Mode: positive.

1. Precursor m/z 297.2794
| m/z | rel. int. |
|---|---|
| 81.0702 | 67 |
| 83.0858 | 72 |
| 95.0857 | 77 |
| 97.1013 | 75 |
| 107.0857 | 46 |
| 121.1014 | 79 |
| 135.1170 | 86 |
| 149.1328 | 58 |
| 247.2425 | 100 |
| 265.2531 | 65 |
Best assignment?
Ion C19H37O2+, likely [M+H]+ of C19H36O2; structure open. Class: Fatty Acyls. Confidence 0.84. Eluted at 11.2 min.
Peak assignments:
  265.2531 C18H33O+
  247.2425 C18H31+
  149.1328 C11H17+
  135.1170 C10H15+
  121.1014 C9H13+
  107.0857 C8H11+
  97.1013 C7H13+
  95.0857 C7H11+
  83.0858 C6H11+
  81.0702 C6H9+

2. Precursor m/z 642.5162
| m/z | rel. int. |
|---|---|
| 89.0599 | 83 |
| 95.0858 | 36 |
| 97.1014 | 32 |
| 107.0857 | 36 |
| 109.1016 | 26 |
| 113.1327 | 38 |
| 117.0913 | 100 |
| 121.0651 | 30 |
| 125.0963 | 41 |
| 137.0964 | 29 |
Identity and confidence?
Ion C33H72NO10+, likely [M+NH4]+ of C33H68O10; structure open. Class: Organooxygen compounds. This scan alone may not settle the call. Confidence 0.92. Eluted at 11.3 min.
Possible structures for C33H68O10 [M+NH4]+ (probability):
  CCCCCCCCOCC(C)OCC(C)OCC(C)OCC(C)OCC(C)OCC(C)OCC(C)OCCOCCO (in silico) 0.16
  none of these 0.84
Peak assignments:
  137.0964 C9H13O+
  125.0963 C8H13O+
  121.0651 C8H9O+
  117.0913 C6H13O2+
  113.1327 C8H17+
  109.1016 C8H13+
  107.0857 C8H11+
  97.1014 C7H13+
  95.0858 C7H11+
  89.0599 C4H9O2+

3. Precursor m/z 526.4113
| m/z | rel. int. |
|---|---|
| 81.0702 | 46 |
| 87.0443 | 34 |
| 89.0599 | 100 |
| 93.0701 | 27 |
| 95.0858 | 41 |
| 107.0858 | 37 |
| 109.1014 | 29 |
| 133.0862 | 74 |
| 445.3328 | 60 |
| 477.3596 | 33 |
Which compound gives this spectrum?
Ion C30H56NO6+, likely [M+NH4]+ of C30H52O6; structure open. Confidence 0.84. Eluted at 11.4 min.
Peak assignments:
  477.3596 C29H49O5+
  445.3328 C28H45O4+
  109.1014 C8H13+
  107.0858 C8H11+
  95.0858 C7H11+
  93.0701 C7H9+
  87.0443 C4H7O2+
  81.0702 C6H9+

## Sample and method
Source given for the study: environmental samples
Mass spectrometer: Q Exactive
Material: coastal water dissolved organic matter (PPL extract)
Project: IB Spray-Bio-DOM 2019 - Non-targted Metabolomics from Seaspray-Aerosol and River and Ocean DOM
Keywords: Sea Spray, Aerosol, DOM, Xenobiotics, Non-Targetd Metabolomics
